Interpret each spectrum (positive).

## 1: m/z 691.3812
• peak 84.0816 / 999 C5H10N+
• peak 85.0849 / 46
• peak 89.0601 / 51
• peak 100.1126 / 59 C6H14N+
• peak 112.0759 / 39
• peak 115.0757 / 45 C6H11O2+
• peak 117.0558 / 56 C5H9O3+
• peak 120.0810 / 37
• peak 140.0706 / 141 C7H10NO2+
• peak 158.0839 / 129 C10H10N2+•
• peak 159.0916 / 32
• peak 160.0754 / 121 C10H10NO+
• peak 172.1333 / 108 C9H18NO2+
• peak 227.1396 / 35
• peak 231.1490 / 90 C14H19N2O+
• peak 259.1448 / 100 C15H19N2O2+
• peak 283.2007 / 125 C13H25N5O2+•
• peak 304.1439 / 49
• peak 311.1965 / 36
• peak 337.2524 / 31
• peak 389.0623 / 120
• peak 423.2264 / 32
Call: Ion formula probably C37H51N6O7+. This ion alone may not settle the call. (p = 0.86). tR 729 s.

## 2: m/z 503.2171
• peak 73.0295 / 96 C3H5O2+
• peak 76.0403 / 265
• peak 89.0608 / 97
• peak 101.0605 / 95 C5H9O2+
• peak 105.0704 / 72 C8H9+
• peak 115.0758 / 69 C6H11O2+
• peak 130.1594 / 99
• peak 135.0807 / 94 C9H11O+
• peak 158.0813 / 123
• peak 161.1327 / 81 C12H17+
• peak 175.1480 / 85 C13H19+
• peak 185.1331 / 79 C14H17+
• peak 201.1644 / 146 C15H21+
• peak 215.1801 / 104 C16H23+
• peak 321.2584 / 136 C24H33+
• peak 322.2613 / 68
• peak 339.2663 / 189 C22H36NaO+
• peak 413.2658 / 94
• peak 414.3063 / 152
• peak 467.2409 / 379 C26H36NaO6+ (loss of HCl)
• peak 468.2449 / 77
• peak 503.2170 / 999 precursor
Call: Likely formula C26H37ClO6 ([M+Na]+, ion C26H37ClNaO6+). This ion alone may not settle the call. (p = 0.85). tR 730 s.

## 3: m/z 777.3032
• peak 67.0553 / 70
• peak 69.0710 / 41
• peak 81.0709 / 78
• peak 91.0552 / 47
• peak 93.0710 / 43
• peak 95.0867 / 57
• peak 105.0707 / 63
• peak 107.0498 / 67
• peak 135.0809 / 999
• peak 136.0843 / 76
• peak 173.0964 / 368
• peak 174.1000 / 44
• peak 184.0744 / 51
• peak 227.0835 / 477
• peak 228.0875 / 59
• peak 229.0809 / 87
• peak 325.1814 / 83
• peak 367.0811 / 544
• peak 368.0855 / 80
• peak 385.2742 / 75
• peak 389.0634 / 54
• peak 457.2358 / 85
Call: By mass alone: 107.0498 C7H7O+, 105.0707 C8H9+, 95.0867 C7H11+, 81.0709 C6H9+, 67.0553 C5H7+. No formula scored well. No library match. tR 731 s.

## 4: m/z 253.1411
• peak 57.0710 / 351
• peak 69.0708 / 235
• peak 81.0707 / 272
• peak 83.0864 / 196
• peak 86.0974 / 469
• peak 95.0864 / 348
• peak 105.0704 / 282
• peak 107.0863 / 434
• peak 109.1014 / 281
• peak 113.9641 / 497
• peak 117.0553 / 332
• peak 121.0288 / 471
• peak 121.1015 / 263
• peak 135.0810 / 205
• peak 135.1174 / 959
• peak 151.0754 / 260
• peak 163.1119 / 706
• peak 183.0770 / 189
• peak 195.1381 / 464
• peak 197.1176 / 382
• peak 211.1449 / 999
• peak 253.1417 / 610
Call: By mass alone: 117.0553 C5H9O3+, 109.1014 C8H13+, 95.0864 C7H11+, 86.0974 C5H12N+, 83.0864 C6H11+, 81.0707 C6H9+, 69.0708 C5H9+, 57.0710 C4H9+. No formula scored well. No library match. tR 733 s.

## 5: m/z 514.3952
• peak 57.0711 / 113 C4H9+
• peak 71.0866 / 330 C5H11+
• peak 73.0659 / 101 C4H9O+
• peak 83.0863 / 60 C6H11+
• peak 85.1021 / 182 C6H13+
• peak 87.0447 / 61 C4H7O2+
• peak 89.0606 / 999 C4H9O2+
• peak 100.1129 / 127
• peak 105.0710 / 82 C8H9+
• peak 115.0756 / 60 C6H11O2+
• peak 117.0550 / 60 C5H9O3+
• peak 117.0914 / 55 C6H13O2+
• peak 133.0866 / 443 C6H13O3+
• peak 135.0811 / 152 C9H11O+
• peak 173.0966 / 83 C12H13O+
• peak 175.0369 / 67
• peak 177.1127 / 92 C8H17O4+
• peak 227.0831 / 130
• peak 228.0873 / 49
• peak 229.0802 / 196
• peak 454.2925 / 632
• peak 455.2961 / 175
Call: [M+NH4]+ of C25H52O9; a weak lead is CCCCCCCCCOCCOCCOCCOCCOCCOCCOCCOCCO or something close to it. (p = 0.50). tR 733 s.
Possible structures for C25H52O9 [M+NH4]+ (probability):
CCCCCCCCCOCCOCCOCCOCCOCCOCCOCCOCCO, p=0.18
not listed, p=0.82

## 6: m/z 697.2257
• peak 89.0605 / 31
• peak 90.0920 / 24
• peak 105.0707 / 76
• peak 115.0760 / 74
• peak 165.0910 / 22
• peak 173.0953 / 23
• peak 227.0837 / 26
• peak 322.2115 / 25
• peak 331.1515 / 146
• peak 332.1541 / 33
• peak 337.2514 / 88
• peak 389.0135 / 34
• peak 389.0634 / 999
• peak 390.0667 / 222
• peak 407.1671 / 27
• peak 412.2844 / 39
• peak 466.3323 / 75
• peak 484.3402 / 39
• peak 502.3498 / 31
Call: By mass alone: 115.0760 C6H11O2+, 105.0707 C8H9+. No formula scored well. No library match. tR 734 s.

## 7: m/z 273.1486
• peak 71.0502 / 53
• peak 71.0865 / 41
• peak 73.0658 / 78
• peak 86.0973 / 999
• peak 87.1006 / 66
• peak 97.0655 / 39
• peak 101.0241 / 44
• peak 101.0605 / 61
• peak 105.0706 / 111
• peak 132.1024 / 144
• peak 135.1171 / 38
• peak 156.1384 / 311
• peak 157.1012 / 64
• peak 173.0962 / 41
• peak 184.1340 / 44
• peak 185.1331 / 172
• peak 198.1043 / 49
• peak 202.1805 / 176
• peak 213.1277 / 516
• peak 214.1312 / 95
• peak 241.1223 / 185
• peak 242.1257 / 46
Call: Losses from the precursor: CH4O to 241.1223, C2H4O2 to 213.1277. By mass alone: 157.1012 C12H13+, 105.0706 C8H9+, 101.0605 C5H9O2+, 86.0973 C5H12N+, 73.0658 C4H9O+, 71.0502 C4H7O+. No formula scored well. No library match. tR 735 s.

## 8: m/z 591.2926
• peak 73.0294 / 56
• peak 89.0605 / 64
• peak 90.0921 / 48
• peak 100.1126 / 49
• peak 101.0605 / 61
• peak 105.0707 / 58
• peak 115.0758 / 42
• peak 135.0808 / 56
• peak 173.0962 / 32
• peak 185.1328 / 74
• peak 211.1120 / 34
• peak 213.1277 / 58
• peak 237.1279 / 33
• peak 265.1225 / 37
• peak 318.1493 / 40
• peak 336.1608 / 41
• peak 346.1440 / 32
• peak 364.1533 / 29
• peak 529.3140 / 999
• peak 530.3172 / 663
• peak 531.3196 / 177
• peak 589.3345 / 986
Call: By mass alone: 105.0707 C8H9+, 101.0605 C5H9O2+, 89.0605 C4H9O2+, 73.0294 C3H5O2+. No formula scored well. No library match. tR 736 s.

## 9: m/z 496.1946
• peak 87.0448 / 286 C4H7O2+
• peak 89.0604 / 157 C4H9O2+
• peak 100.1127 / 156 C6H14N+
• peak 101.0603 / 134 C5H9O2+
• peak 105.0704 / 225 C8H9+
• peak 115.0758 / 192 C6H11O2+
• peak 121.0654 / 104 C8H9O+
• peak 135.0809 / 178 C9H11O+
• peak 182.0420 / 87 C6H9NNaO4+
• peak 184.0734 / 171 C10H11NNaO+
• peak 227.0835 / 570
• peak 229.0803 / 114
• peak 245.1536 / 90 C16H21O2+
• peak 336.8027 / 131
• peak 337.1399 / 267
• peak 355.2630 / 999
• peak 356.2655 / 303
• peak 357.2778 / 85
• peak 408.4192 / 197
• peak 443.2758 / 85
• peak 479.4923 / 178
• peak 496.1929 / 102 precursor
Call: Ion formula probably C25H31NNaO8+. This ion alone may not settle the call. (p = 0.65). tR 736 s.

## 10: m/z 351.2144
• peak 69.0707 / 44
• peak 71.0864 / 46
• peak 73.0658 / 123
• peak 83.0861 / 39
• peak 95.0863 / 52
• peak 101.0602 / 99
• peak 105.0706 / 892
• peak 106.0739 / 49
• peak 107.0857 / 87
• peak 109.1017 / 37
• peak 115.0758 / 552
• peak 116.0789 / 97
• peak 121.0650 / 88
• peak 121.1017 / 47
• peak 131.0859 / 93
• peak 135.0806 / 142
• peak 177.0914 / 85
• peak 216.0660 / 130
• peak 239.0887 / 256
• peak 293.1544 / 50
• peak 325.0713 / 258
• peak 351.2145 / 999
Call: By mass alone: 131.0859 C10H11+, 121.1017 C9H13+, 107.0857 C8H11+, 105.0706 C8H9+, 101.0602 C5H9O2+, 95.0863 C7H11+, 73.0658 C4H9O+, 71.0864 C5H11+. No formula scored well. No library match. tR 736 s.

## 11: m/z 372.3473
• peak 60.0455 / 941 C2H6NO+
• peak 83.0865 / 158 C6H11+
• peak 88.0765 / 699 C4H10NO+
• peak 89.0605 / 233
• peak 95.0864 / 194 C7H11+
• peak 100.1129 / 288 C6H14N+
• peak 101.0605 / 206 C5H9O2+
• peak 105.0706 / 836 C8H9+
• peak 106.0870 / 155 C4H12NO2+
• peak 116.1075 / 356 C6H14NO+
• peak 133.0861 / 189
• peak 182.1908 / 347 C12H24N+
• peak 184.2061 / 365 C12H26N+
• peak 240.2686 / 920 C16H34N+
• peak 241.2733 / 162
• peak 282.2792 / 385 C18H36NO+ (loss of C4H10O2)
• peak 300.2899 / 425 C18H38NO2+ (loss of C4H8O)
• peak 309.2793 / 189 C20H37O2+ (loss of C2H9NO)
• peak 331.1527 / 155
• peak 355.2633 / 999
• peak 356.2654 / 228
• peak 372.3460 / 165 precursor
Call: Ion formula probably C22H46NO3+. (p = 0.73). tR 736 s.

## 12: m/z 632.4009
• peak 89.0608 / 41
• peak 101.0606 / 44 C5H9O2+
• peak 105.0708 / 101 C8H9+
• peak 115.0756 / 20 C6H11O2+
• peak 121.0652 / 56 C8H9O+
• peak 139.0759 / 36 C8H11O2+
• peak 173.0966 / 36 C12H13O+
• peak 181.0864 / 62 C10H13O3+
• peak 211.1124 / 22 C15H15O+
• peak 213.1281 / 23 C15H17O+
• peak 227.0837 / 75
• peak 241.1041 / 88
• peak 275.1440 / 20 C20H19O+
• peak 413.2681 / 20
• peak 515.3580 / 22
• peak 542.3474 / 83
• peak 543.3492 / 95
• peak 544.3538 / 22
• peak 561.3643 / 182
• peak 562.3637 / 45 C29H48N5O6+ (loss of C2H7NaO)
• peak 630.3981 / 53
• peak 632.3989 / 999 precursor
Call: Ion formula probably C31H55N5NaO7+. This ion alone may not settle the call. (p = 0.75). tR 738 s.

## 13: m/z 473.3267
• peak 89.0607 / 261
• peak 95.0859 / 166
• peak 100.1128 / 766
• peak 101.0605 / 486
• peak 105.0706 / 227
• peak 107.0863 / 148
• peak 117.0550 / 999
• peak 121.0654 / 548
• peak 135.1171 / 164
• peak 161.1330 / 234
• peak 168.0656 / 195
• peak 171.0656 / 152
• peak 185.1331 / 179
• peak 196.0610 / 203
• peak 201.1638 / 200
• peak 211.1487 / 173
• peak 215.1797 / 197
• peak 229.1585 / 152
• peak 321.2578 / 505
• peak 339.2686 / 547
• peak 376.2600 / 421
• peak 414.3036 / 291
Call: By mass alone: 161.1330 C12H17+, 135.1171 C10H15+, 121.0654 C8H9O+, 117.0550 C5H9O3+, 107.0863 C8H11+, 105.0706 C8H9+, 101.0605 C5H9O2+, 100.1128 C6H14N+, 95.0859 C7H11+, 89.0607 C4H9O2+. No formula scored well. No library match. tR 739 s.

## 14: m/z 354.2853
• peak 57.0710 / 28
• peak 59.0503 / 157 C3H7O+
• peak 81.0708 / 37
• peak 87.0449 / 126 C4H7O2+
• peak 89.0605 / 40 C4H9O2+
• peak 95.0863 / 38
• peak 101.0967 / 50 C6H13O+
• peak 103.0761 / 999 C5H11O2+
• peak 104.0794 / 60
• peak 105.0705 / 147 C8H9+
• peak 107.0860 / 36
• peak 115.0758 / 84 C6H11O2+
• peak 119.0706 / 65 C5H11O3+
• peak 121.1017 / 34
• peak 163.1329 / 48 C8H19O3+
• peak 239.0894 / 31
• peak 293.1546 / 36
• peak 308.9002 / 121
• peak 309.9011 / 34
• peak 311.1284 / 26
• peak 325.0702 / 63
• peak 326.9115 / 27
Call: Likely formula C17H36O6 ([M+NH4]+, ion C17H40NO6+). Likely class: Organooxygen compounds. (p = 0.87). tR 739 s.
Possible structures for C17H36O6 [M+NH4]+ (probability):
CCCCOCCOCCOCOCCOCCOCCCC, p=0.42
not listed, p=0.58

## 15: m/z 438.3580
• peak 81.0707 / 36
• peak 87.0450 / 106 C4H7O2+
• peak 89.0605 / 38
• peak 95.0862 / 49 C7H11+
• peak 100.1128 / 37
• peak 101.0603 / 48 C5H9O2+
• peak 105.0705 / 135 C8H9+
• peak 113.0966 / 87 C7H13O+
• peak 115.0758 / 39
• peak 135.1173 / 40
• peak 145.1015 / 59 C11H13+
• peak 159.1172 / 44 C12H15+
• peak 213.1640 / 41 C16H21+
• peak 227.1793 / 45 C17H23+
• peak 257.1904 / 41
• peak 318.1479 / 34
• peak 349.2882 / 67 C26H37+ (loss of H11NO4)
• peak 367.2997 / 999 C26H39O+ (loss of H9NO3)
• peak 368.3033 / 318
• peak 369.3107 / 55
• peak 385.3111 / 140 C26H41O2+ (loss of 2 H2O + NH3)
• peak 386.3135 / 50
Call: [M+NH4]+ of C26H44O4; a weak lead is CCC(=O)CCC(C)C1CCC2C3C(O)CC4CC(O)CCC4(C)C3CC(O)C12C or something close to it. (p = 0.50). tR 740 s.
Possible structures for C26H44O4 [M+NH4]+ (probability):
CCC(=O)CCC(C)C1CCC2C3C(O)CC4CC(O)CCC4(C)C3CC(O)C12C, p=0.26
not listed, p=0.74

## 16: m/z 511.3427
• peak 73.0657 / 37
• peak 83.0864 / 29
• peak 105.0705 / 65 C8H9+
• peak 109.0289 / 30
• peak 115.0758 / 180 C6H11O2+
• peak 117.0550 / 34
• peak 121.0653 / 999 C8H9O+
• peak 122.0686 / 84
• peak 135.0809 / 161 C9H11O+
• peak 161.0961 / 38
• peak 173.0962 / 48 C12H13O+
• peak 195.0993 / 37
• peak 209.1177 / 50 C12H17O3+
• peak 227.0835 / 467
• peak 228.0868 / 84
• peak 229.0803 / 136
• peak 246.0734 / 39
• peak 355.2634 / 40 C24H35O2+
• peak 369.3351 / 37
• peak 438.1881 / 27
• peak 475.3217 / 63 C32H43O3+ (loss of 2 H2O)
• peak 476.3257 / 27
Call: Likely formula C32H46O5 ([M+H]+, ion C32H47O5+). Likely class: Steroids and steroid derivatives. (p = 0.79). tR 740 s.

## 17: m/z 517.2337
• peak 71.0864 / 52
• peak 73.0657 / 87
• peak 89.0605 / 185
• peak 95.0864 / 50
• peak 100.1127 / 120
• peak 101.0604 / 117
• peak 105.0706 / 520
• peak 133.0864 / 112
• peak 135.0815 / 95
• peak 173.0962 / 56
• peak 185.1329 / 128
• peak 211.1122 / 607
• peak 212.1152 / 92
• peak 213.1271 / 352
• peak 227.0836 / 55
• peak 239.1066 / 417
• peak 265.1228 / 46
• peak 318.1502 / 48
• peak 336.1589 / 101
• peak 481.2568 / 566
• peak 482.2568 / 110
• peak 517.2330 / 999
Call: Losses from the precursor: HCl to 481.2568. By mass alone: 135.0815 C9H11O+, 105.0706 C8H9+, 101.0604 C5H9O2+, 100.1127 C6H14N+, 95.0864 C7H11+, 89.0605 C4H9O2+, 73.0657 C4H9O+, 71.0864 C5H11+. No formula scored well. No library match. tR 742 s.

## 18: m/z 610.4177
• peak 72.0819 / 409 C4H10N+
• peak 73.0658 / 109 C4H9O+
• peak 83.0862 / 123 C6H11+
• peak 86.0973 / 489 C5H12N+
• peak 89.0606 / 282
• peak 90.0920 / 121 C4H12NO+
• peak 100.1129 / 999 C6H14N+
• peak 101.1161 / 115
• peak 105.0706 / 266 C8H9+
• peak 115.0759 / 221 C6H11O2+
• peak 121.0649 / 141 C8H9O+
• peak 135.0806 / 131 C9H11O+
• peak 159.1167 / 101 C12H15+
• peak 161.0925 / 107 C6H13N2O3+
• peak 173.0958 / 100 C12H13O+
• peak 227.0836 / 114 C13H11N2O2+
• peak 238.1805 / 103 C14H24NO2+
• peak 319.2420 / 117 C24H31+
• peak 337.2516 / 296 C19H33N2O3+
• peak 355.2604 / 303 C19H35N2O4+
• peak 412.2838 / 118
• peak 499.3047 / 138
Call: Likely formula C31H55N5O7 ([M+H]+, ion C31H56N5O7+). (p = 0.81). tR 743 s.

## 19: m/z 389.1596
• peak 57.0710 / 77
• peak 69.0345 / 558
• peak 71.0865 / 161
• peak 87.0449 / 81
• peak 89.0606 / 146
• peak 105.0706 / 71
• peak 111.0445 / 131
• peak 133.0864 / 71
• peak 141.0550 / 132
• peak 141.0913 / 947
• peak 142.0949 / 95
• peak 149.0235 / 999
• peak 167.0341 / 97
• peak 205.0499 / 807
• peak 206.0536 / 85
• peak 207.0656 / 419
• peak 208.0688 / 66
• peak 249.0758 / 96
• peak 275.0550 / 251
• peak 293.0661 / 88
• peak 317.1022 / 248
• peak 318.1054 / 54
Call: Formula candidates: C21H25O7+ (score 0.82, explains 94%). The first would be C21H24O7 as [M+H]+. If C21H25O7+: fragments: 317.1022 C17H17O6+, 293.0661 C14H13O7+, 275.0550 C14H11O6+, 249.0758 C13H13O5+, 207.0656 C11H11O4+, 205.0499 C11H9O4+, 167.0341 C8H7O4+, 149.0235 C8H5O3+, 141.0913 C8H13O2+, 141.0550 C7H9O3+, 133.0864 C6H13O3+, 111.0445 C6H7O2+, 105.0706 C8H9+, 89.0606 C4H9O2+, 87.0449 C4H7O2+, 71.0865 C5H11+, 69.0345 C4H5O+, 57.0710 C4H9+. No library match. tR 743 s.

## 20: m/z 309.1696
• peak 59.0502 / 65 C3H7O+
• peak 73.0658 / 114 C4H9O+
• peak 81.0708 / 99 C6H9+
• peak 95.0864 / 99 C7H11+
• peak 101.0603 / 82 C5H9O2+
• peak 105.0706 / 909 C8H9+
• peak 106.0740 / 95
• peak 107.0861 / 68 C8H11+
• peak 121.0653 / 68 C8H9O+
• peak 123.0810 / 64 C8H11O+
• peak 135.0809 / 64 C9H11O+
• peak 149.0963 / 88 C10H13O+
• peak 155.0702 / 84 C8H11O3+
• peak 163.1120 / 181 C11H15O+
• peak 173.0966 / 91 C12H13O+
• peak 191.1070 / 239 C12H15O2+
• peak 201.0914 / 104
• peak 209.1175 / 120 C12H17O3+
• peak 219.1019 / 999 C13H15O3+ (loss of C4H10O2)
• peak 220.1050 / 186
• peak 237.1123 / 199 C13H17O4+ (loss of C4H8O)
• peak 309.1679 / 99 precursor
Call: Likely formula C17H24O5 ([M+H]+, ion C17H25O5+). (p = 0.78). tR 743 s.

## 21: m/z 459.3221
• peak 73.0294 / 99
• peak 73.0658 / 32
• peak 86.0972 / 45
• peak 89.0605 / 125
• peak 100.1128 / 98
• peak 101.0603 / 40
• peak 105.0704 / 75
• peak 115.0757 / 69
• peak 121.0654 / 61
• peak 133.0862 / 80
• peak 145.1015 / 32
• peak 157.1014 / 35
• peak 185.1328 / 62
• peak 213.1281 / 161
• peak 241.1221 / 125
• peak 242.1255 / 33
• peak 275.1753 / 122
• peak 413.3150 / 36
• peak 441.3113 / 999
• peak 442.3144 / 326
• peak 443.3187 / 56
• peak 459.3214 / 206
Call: Losses from the precursor: H2O to 441.3113. By mass alone: 121.0654 C8H9O+, 105.0704 C8H9+, 100.1128 C6H14N+, 89.0605 C4H9O2+, 73.0294 C3H5O2+. No formula scored well. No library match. tR 743 s.

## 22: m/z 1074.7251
• peak 121.0653 / 999 C8H9O+
• peak 122.0688 / 69
• peak 337.2514 / 20
• peak 355.2636 / 67 C24H35O2+
• peak 475.2563 / 24
• peak 475.3208 / 494 C32H43O3+
• peak 476.3236 / 183
• peak 493.3306 / 226 C32H45O4+
• peak 494.3350 / 57
Call: Likely formula C32H48O6 ([2M+NH4]+, ion C64H100NO12+). Likely class: Steroids and steroid derivatives. This ion alone may not settle the call. (p = 0.85). tR 743 s.

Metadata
Source: Fusarium fujikuroi
Acquired on: Q Exactive
Study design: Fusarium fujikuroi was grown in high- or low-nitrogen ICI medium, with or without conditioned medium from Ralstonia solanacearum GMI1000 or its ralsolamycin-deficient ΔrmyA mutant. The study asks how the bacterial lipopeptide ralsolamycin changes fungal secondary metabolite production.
Run details: material: culture extract; treatment: unconditioned medium control; medium: low-nitrogen ICI medium (6 mM NH4NO3)
Study: Fusarium
